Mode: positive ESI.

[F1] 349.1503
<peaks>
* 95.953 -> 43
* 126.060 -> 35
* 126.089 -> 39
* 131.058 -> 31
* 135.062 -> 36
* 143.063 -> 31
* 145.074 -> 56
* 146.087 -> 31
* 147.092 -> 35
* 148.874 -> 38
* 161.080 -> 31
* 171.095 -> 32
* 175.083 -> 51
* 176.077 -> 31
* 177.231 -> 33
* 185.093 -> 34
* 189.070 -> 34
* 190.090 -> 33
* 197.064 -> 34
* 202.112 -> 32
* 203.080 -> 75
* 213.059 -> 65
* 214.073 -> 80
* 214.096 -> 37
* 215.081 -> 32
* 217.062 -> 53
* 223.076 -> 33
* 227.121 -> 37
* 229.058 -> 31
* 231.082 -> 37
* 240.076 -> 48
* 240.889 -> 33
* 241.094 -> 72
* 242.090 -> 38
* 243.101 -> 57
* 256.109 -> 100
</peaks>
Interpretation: Tentatively Porfiromycin, COC12C(COC(N)=O)C3=C(C(=O)C(C)=C(N)C3=O)N1CC1C2N1C (C16H20N4O5, [M+H]+). A better scan would help confirm this. Estimated probability 0.58. RT 187 s.
Ranked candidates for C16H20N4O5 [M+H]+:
  Porfiromycin, COC12C(COC(N)=O)C3=C(C(=O)C(C)=C(N)C3=O)N1CC1C2N1C: 58%
  CNC1=C(C)C(=O)C2=C(C1=O)C(COC(N)=O)C1(OC)C3NC3CN21: 8%
  CNC1Cn2c3c(c(COC(N)=O)c2C1OC)C(=O)C(N)=C(C)C3=O: 3%
  COC12C(COC(N)=O)C3=C(C(=O)C=C(N(C)C)C3=O)N1CC1NC12: 3%
  none of these: 28%
Annotated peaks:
  m/z 256.109 C14H14N3O2+ (loss of C2H7NO3)
  m/z 241.094 C9H13N4O4+
  m/z 240.076 C13H10N3O2+
  m/z 229.058 C7H9N4O5+
  m/z 227.121 C14H15N2O+
  m/z 217.062 C11H9N2O3+
  m/z 215.081 C12H11N2O2+
  m/z 214.073 C9H12NO5+
  m/z 185.093 C8H13N2O3+
  m/z 175.083 C5H11N4O3+
  m/z 147.092 C9H11N2+
  m/z 143.063 C9H7N2+

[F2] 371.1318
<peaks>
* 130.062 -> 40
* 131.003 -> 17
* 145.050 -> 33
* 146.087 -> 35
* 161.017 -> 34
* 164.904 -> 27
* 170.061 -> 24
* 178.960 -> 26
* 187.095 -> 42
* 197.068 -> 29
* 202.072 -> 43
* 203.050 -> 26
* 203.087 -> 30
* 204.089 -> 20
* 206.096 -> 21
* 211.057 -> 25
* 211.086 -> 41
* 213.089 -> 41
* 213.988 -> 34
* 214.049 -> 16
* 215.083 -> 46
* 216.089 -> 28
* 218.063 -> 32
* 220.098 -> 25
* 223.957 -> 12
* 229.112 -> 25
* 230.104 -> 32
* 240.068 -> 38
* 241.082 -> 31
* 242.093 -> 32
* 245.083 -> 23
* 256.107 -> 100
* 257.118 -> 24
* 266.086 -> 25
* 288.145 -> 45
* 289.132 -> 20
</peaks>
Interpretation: Tentatively Porfiromycin, COC12C(COC(N)=O)C3=C(C(=O)C(C)=C(N)C3=O)N1CC1C2N1C or a related isomer (C16H20N4O5, [M+Na]+). This ion alone may not settle the call. Estimated probability 0.51. RT 184 s.
Annotated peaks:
  m/z 289.132 C14H17N4O3+ (loss of C2H3NaO2)
  m/z 257.118 C14H18NaO3+
  m/z 240.068 C14H10NO3+
  m/z 230.104 C10H16NO5+
  m/z 220.098 C12H14NO3+
  m/z 216.089 C9H14NO5+
  m/z 202.072 C8H12NO5+
  m/z 170.061 C11H8NO+
  m/z 161.017 C2H6N2NaO5+

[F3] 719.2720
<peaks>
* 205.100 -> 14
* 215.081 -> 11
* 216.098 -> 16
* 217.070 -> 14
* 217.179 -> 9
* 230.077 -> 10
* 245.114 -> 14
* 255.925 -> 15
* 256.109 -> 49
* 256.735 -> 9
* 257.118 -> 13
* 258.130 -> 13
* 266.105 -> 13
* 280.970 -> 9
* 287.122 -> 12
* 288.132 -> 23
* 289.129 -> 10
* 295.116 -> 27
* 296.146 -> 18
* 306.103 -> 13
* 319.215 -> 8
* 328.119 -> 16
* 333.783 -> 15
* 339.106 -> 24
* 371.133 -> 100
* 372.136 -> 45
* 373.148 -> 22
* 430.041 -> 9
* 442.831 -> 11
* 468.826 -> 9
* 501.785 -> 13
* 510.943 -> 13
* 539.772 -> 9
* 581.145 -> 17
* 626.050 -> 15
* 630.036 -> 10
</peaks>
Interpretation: Tentatively Porfiromycin, COC12C(COC(N)=O)C3=C(C(=O)C(C)=C(N)C3=O)N1CC1C2N1C (C16H20N4O5, [2M+Na]+). This ion alone may not settle the call. Estimated probability 0.58. RT 188 s.

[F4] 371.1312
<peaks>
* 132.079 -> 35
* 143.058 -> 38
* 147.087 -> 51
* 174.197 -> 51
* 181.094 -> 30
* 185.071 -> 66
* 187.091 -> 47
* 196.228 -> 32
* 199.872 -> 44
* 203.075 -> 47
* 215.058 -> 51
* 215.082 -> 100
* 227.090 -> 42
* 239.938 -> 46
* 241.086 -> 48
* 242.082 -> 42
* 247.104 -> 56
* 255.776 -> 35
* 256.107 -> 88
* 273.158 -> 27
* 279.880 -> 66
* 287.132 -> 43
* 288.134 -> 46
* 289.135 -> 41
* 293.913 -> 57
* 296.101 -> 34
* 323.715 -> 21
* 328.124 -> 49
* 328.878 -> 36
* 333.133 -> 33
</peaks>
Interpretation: C16H20N4NaO5+; most likely C16H20N4O5 as [M+Na]+. No structure assigned. This ion alone may not settle the call. Estimated probability 0.83. RT 177 s.
Annotated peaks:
  m/z 296.101 C14H15N3NaO3+ (loss of C2H5NO2)
  m/z 242.082 C14H12NO3+
  m/z 203.075 C4H12N4NaO4+
  m/z 185.071 C11H9N2O+
  m/z 147.087 C4H11N4O2+

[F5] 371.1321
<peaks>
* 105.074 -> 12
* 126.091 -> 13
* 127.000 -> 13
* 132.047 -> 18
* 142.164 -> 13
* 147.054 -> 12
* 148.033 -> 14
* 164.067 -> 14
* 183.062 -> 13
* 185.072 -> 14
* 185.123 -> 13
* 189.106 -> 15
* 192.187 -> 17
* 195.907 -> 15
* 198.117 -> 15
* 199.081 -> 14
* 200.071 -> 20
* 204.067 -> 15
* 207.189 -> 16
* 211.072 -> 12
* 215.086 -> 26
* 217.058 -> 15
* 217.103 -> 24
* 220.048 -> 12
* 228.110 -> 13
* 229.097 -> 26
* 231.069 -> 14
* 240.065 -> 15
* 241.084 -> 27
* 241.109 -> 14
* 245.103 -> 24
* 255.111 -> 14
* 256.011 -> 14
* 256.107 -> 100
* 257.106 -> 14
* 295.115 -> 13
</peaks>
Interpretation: Tentatively Porfiromycin, COC12C(COC(N)=O)C3=C(C(=O)C(C)=C(N)C3=O)N1CC1C2N1C (C16H20N4O5, [M+Na]+). This ion alone may not settle the call. Estimated probability 0.58. RT 191 s.
Annotated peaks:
  m/z 257.106 C13H13N4O2+
  m/z 228.110 C11H15N3NaO+
  m/z 220.048 C11H7N3NaO+
  m/z 204.067 C11H10NO3+
  m/z 185.072 C11H9N2O+
  m/z 183.062 C7H12NaO4+
  m/z 147.054 C6H8N2NaO+
  m/z 132.047 C8H6NO+

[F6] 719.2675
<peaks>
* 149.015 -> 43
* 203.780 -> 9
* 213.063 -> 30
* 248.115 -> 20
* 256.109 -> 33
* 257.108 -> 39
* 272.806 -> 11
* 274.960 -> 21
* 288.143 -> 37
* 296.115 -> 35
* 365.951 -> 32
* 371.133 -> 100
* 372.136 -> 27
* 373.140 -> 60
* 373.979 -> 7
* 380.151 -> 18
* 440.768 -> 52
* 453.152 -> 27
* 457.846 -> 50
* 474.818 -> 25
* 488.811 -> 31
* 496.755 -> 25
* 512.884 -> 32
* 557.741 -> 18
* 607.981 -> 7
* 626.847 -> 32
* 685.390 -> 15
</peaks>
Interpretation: C32H40N8NaO10+; most likely C16H20N4O5 as [2M+Na]+. No structure assigned. This ion alone may not settle the call. Estimated probability 0.75. RT 182 s.

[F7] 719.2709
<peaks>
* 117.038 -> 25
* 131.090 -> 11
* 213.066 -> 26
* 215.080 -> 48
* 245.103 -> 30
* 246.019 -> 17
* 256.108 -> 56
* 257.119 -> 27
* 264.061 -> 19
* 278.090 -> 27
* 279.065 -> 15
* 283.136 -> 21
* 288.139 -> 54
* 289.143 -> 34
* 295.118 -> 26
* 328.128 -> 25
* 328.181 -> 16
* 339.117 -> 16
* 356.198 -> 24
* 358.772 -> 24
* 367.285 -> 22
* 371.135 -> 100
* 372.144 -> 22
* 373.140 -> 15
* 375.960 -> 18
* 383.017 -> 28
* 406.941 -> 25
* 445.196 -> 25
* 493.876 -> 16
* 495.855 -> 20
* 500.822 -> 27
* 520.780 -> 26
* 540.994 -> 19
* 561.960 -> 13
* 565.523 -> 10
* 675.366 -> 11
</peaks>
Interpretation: Tentatively Porfiromycin, COC12C(COC(N)=O)C3=C(C(=O)C(C)=C(N)C3=O)N1CC1C2N1C (C16H20N4O5, [2M+Na]+). This ion alone may not settle the call. Estimated probability 0.56. RT 187 s.

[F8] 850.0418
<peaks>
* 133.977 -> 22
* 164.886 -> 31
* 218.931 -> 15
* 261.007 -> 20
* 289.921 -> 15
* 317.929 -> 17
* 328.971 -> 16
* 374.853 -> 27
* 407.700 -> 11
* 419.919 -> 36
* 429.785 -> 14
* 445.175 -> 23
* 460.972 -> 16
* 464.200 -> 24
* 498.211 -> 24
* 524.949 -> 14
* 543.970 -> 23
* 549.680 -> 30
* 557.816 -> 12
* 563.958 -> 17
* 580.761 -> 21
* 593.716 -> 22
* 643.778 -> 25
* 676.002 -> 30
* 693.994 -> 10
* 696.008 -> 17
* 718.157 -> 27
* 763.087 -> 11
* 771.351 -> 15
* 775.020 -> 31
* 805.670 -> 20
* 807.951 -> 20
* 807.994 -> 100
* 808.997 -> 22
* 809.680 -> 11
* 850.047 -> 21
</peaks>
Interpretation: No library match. No confident formula. Mass differences fit C3H6 to 807.994, C2H5NO2 to 775.020. RT 227 s.

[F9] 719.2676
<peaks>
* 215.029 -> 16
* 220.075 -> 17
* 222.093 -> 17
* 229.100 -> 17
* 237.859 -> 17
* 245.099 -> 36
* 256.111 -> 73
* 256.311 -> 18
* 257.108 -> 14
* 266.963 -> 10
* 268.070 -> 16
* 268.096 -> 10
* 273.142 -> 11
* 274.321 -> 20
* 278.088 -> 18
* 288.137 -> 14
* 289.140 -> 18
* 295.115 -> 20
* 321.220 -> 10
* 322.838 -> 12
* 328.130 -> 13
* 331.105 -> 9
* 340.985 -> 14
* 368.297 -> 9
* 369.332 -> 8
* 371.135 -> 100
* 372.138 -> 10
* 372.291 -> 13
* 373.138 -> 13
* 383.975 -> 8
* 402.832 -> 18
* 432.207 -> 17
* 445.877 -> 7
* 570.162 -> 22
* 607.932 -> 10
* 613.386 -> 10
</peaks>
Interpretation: Tentatively Porfiromycin, COC12C(COC(N)=O)C3=C(C(=O)C(C)=C(N)C3=O)N1CC1C2N1C (C16H20N4O5, [2M+Na]+). This ion alone may not settle the call. Estimated probability 0.53. RT 185 s.

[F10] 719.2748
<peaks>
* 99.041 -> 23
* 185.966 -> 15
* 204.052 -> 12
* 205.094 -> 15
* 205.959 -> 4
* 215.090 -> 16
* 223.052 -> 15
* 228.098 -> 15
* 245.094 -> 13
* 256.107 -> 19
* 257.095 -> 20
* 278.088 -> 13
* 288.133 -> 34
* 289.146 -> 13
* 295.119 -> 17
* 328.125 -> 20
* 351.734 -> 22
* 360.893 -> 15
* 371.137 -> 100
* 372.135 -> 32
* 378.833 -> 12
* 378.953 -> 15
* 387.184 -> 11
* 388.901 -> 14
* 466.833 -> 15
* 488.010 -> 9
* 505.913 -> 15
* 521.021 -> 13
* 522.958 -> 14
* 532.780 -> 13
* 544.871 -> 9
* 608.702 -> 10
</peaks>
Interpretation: Tentatively Porfiromycin, COC12C(COC(N)=O)C3=C(C(=O)C(C)=C(N)C3=O)N1CC1C2N1C or a related isomer (C16H20N4O5, [2M+Na]+). This ion alone may not settle the call. Estimated probability 0.51. RT 183 s.
Annotated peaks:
  m/z 205.959 C4NO9+

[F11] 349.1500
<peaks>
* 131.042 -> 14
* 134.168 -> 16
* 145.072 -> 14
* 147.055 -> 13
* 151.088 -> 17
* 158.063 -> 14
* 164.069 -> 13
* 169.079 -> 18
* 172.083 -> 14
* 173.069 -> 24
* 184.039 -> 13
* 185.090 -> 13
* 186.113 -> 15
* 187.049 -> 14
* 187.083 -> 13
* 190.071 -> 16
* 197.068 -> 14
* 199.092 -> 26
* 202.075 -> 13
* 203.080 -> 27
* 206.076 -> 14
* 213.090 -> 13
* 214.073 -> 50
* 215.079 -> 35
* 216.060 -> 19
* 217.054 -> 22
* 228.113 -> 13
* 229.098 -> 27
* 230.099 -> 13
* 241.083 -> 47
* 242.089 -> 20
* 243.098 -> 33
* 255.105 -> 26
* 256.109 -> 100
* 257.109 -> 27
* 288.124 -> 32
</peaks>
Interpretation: Tentatively Porfiromycin, COC12C(COC(N)=O)C3=C(C(=O)C(C)=C(N)C3=O)N1CC1C2N1C (C16H20N4O5, [M+H]+). Estimated probability 0.64. RT 189 s.
Ranked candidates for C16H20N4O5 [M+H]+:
  Porfiromycin, COC12C(COC(N)=O)C3=C(C(=O)C(C)=C(N)C3=O)N1CC1C2N1C: 64%
  CNC1=C(C)C(=O)C2=C(C1=O)C(COC(N)=O)C1(OC)C3NC3CN21: 9%
  CNC1Cn2c3c(c(COC(N)=O)c2C1OC)C(=O)C(N)=C(C)C3=O: 3%
  COC12C(COC(N)=O)C3=C(C(=O)C=C(N(C)C)C3=O)N1CC1NC12: 3%
  none of these: 21%
Annotated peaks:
  m/z 256.109 C14H14N3O2+ (loss of C2H7NO3)
  m/z 243.098 C10H15N2O5+
  m/z 241.083 C10H13N2O5+
  m/z 229.098 C13H13N2O2+
  m/z 228.113 C13H14N3O+
  m/z 216.060 C7H10N3O5+
  m/z 215.079 C7H11N4O4+
  m/z 214.073 C9H12NO5+
  m/z 206.076 C6H12N3O5+
  m/z 197.068 C7H9N4O3+
  m/z 190.071 C7H12NO5+
  m/z 187.083 C6H11N4O3+
  m/z 187.049 C10H7N2O2+
  m/z 186.113 C9H16NO3+
  m/z 151.088 C8H11N2O+
  m/z 147.055 C8H7N2O+
  m/z 145.072 C4H9N4O2+

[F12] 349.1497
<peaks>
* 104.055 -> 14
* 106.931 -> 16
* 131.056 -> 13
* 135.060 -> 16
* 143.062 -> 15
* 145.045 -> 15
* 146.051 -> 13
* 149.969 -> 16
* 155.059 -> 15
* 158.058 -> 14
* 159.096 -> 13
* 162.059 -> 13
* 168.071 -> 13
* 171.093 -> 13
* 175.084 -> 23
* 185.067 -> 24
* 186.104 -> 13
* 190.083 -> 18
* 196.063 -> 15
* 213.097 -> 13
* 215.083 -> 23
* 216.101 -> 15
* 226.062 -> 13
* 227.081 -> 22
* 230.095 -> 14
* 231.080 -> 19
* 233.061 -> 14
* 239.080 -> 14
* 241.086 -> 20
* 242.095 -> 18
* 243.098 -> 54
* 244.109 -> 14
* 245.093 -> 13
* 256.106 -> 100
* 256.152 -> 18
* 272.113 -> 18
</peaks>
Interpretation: Tentatively Porfiromycin, COC12C(COC(N)=O)C3=C(C(=O)C(C)=C(N)C3=O)N1CC1C2N1C or a related isomer (C16H20N4O5, [M+H]+). Likely class: Indoles and derivatives. Estimated probability 0.52. RT 188 s.
Ranked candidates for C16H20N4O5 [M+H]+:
  Porfiromycin, COC12C(COC(N)=O)C3=C(C(=O)C(C)=C(N)C3=O)N1CC1C2N1C: 32%
  CNC1=C(C)C(=O)C2=C(C1=O)C(COC(N)=O)C1(OC)C3NC3CN21: 9%
  COC12C(COC(N)=O)C3=C(C(O)=C(C)C(=N)C3=O)N1CC1C2N1C: 7%
  CCC1=C(N)C(=O)C2=C(C1=O)N1CC3NC3C1(OC)C2COC(N)=O: 3%
  none of these: 49%
Annotated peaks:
  m/z 245.093 C13H13N2O3+
  m/z 244.109 C13H14N3O2+
  m/z 243.098 C10H15N2O5+
  m/z 242.095 C13H12N3O2+
  m/z 230.095 C12H12N3O2+
  m/z 215.083 C12H11N2O2+
  m/z 213.097 C8H13N4O3+
  m/z 190.083 C6H12N3O4+
  m/z 185.067 C6H9N4O3+
  m/z 171.093 C11H11N2+
  m/z 155.059 C10H7N2+
  m/z 143.062 C9H7N2+

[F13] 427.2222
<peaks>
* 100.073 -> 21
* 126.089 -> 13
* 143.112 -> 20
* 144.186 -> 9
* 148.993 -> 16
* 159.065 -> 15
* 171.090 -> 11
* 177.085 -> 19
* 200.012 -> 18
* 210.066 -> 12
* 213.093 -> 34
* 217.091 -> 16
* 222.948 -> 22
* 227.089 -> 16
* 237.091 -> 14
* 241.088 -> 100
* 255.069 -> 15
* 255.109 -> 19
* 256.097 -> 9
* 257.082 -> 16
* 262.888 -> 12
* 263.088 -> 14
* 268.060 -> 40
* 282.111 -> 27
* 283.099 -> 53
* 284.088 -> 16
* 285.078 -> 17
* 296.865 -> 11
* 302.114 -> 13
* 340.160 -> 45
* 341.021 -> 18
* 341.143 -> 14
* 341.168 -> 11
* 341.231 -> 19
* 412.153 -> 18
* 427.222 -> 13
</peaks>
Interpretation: Tentatively Cc1coc2c(C)c3oc(=O)c(CCC(=O)NCCCN4CCOCC4)c(C)c3cc12 or a related isomer (C24H30N2O5, [M+H]+). Likely class: Coumarins and derivatives. Estimated probability 0.58. RT 252 s.
Ranked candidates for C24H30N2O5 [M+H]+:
  Cc1coc2c(C)c3oc(=O)c(CCC(=O)NCCCN4CCOCC4)c(C)c3cc12: 31%
  Cc1oc2cc3oc(=O)c(CCC(=O)NCCCN4CCOCC4)c(C)c3cc2c1C: 21%
  Cc1oc2c(c(C)cc3oc(=O)c(CC(=O)NCCCN4CCOCC4)c(C)c32)c1C: 4%
  none of these: 44%
Annotated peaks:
  m/z 427.222 C24H31N2O5+ (precursor)
  m/z 341.168 C23H21N2O+ (loss of CH10O4)
  m/z 285.078 C16H13O5+
  m/z 283.099 C17H15O4+
  m/z 282.111 C17H16NO3+
  m/z 268.060 C15H10NO4+
  m/z 257.082 C15H13O4+
  m/z 256.097 C15H14NO3+
  m/z 241.088 C15H13O3+
  m/z 237.091 C16H13O2+
  m/z 213.093 C14H13O2+
  m/z 159.065 C7H11O4+

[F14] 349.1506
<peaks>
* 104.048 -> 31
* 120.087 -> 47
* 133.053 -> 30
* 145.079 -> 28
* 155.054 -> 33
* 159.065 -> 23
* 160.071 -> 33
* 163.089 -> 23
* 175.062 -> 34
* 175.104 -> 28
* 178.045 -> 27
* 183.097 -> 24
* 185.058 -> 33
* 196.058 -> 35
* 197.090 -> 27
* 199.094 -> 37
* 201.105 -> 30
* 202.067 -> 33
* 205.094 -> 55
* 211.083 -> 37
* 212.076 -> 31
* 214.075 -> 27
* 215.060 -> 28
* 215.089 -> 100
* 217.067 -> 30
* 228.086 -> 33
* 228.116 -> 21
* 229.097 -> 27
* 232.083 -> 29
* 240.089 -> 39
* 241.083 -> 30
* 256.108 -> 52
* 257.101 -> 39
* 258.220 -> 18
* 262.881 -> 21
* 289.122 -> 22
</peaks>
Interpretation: C16H21N4O5+; most likely C16H20N4O5 as [M+H]+. No structure assigned. Likely class: Indoles and derivatives. Estimated probability 0.90. RT 178 s.
Ranked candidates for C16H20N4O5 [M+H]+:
  Porfiromycin, COC12C(COC(N)=O)C3=C(C(=O)C(C)=C(N)C3=O)N1CC1C2N1C: 49%
  CNC1=C(C)C(=O)C2=C(C1=O)C(COC(N)=O)C1(OC)C3NC3CN21: 6%
  CNC1=C(C)C(=O)C2=C(C1=O)C(COC(N)=O)C1(O)C3C(CN21)N3C: 5%
  CCC1=C(N)C(=O)C2=C(C1=O)N1CC3NC3C1(OC)C2COC(N)=O: 4%
  COC12C(COC(N)=O)C3=C(C(=O)C(C)=C(N)C3=O)N1CC1(C)NC12: 4%
  none of these: 32%
Annotated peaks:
  m/z 289.122 C15H17N2O4+ (loss of CH4N2O)
  m/z 256.108 C14H14N3O2+ (loss of C2H7NO3)
  m/z 241.083 C10H13N2O5+
  m/z 240.089 C11H14NO5+
  m/z 229.097 C13H13N2O2+
  m/z 228.116 C13H14N3O+
  m/z 228.086 C10H14NO5+
  m/z 211.083 C8H11N4O3+
  m/z 205.094 C6H13N4O4+
  m/z 202.067 C15H8N+
  m/z 201.105 C12H13N2O+
  m/z 197.090 C4H13N4O5+
  m/z 185.058 C7H9N2O4+
  m/z 183.097 C5H15N2O5+
  m/z 178.045 C4H8N3O5+
  m/z 160.071 C5H10N3O3+
  m/z 104.048 C7H6N+

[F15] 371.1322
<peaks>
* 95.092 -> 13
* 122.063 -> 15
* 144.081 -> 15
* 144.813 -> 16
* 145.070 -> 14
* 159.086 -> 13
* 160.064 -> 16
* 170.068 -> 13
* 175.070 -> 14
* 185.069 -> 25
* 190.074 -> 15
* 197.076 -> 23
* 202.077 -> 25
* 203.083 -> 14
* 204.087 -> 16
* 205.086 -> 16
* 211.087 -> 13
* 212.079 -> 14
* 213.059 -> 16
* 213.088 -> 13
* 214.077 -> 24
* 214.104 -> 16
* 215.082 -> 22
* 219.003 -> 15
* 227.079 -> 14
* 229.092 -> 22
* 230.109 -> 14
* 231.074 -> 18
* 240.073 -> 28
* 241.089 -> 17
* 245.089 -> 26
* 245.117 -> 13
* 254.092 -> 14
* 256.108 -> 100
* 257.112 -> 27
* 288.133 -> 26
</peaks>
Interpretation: Tentatively Porfiromycin, COC12C(COC(N)=O)C3=C(C(=O)C(C)=C(N)C3=O)N1CC1C2N1C (C16H20N4O5, [M+Na]+). This ion alone may not settle the call. Estimated probability 0.55. RT 192 s.
Annotated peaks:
  m/z 213.059 C5H10N4NaO4+
  m/z 212.079 C10H11N3NaO+
  m/z 170.068 C8H9N3Na+
  m/z 144.081 C10H10N+

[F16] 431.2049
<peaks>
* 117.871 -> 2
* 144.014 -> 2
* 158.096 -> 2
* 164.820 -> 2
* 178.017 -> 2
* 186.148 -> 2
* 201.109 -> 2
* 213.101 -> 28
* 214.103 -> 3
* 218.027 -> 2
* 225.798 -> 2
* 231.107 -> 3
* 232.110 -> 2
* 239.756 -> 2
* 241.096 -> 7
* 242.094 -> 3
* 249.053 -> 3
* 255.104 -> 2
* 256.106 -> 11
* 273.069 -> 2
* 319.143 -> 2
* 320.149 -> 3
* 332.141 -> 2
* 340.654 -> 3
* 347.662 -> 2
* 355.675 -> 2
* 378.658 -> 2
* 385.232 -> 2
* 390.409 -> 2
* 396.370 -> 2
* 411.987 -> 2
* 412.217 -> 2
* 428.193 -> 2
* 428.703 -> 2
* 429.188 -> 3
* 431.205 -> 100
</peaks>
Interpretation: Tentatively Cc1cc(C)cc(NC(=O)CCNC(=O)N2CC3CC(C2)c2cccc(=O)n2C3)c1 or a related isomer (C23H28N4O3, [M+Na]+). This ion alone may not settle the call. Estimated probability 0.68. RT 255 s.
Annotated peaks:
  m/z 431.205 C23H28N4NaO3+ (precursor)
  m/z 256.106 C12H15N3NaO2+
  m/z 255.104 C16H15O3+

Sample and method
Instrument: maXis
Preparation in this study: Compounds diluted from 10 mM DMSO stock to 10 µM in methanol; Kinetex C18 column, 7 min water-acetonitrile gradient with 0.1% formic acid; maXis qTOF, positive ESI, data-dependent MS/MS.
Study design: Spectral library of NIH Natural Product Library compounds, each acquired as a single pure compound at 10 µM in methanol by LC-MS/MS. There is no biological comparison; the runs serve as reference spectra.
Method: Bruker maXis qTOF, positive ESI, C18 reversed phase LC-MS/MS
Material: natural product library compound MLS001142920
Run type: standard
Data set: NIH Natural Products Library
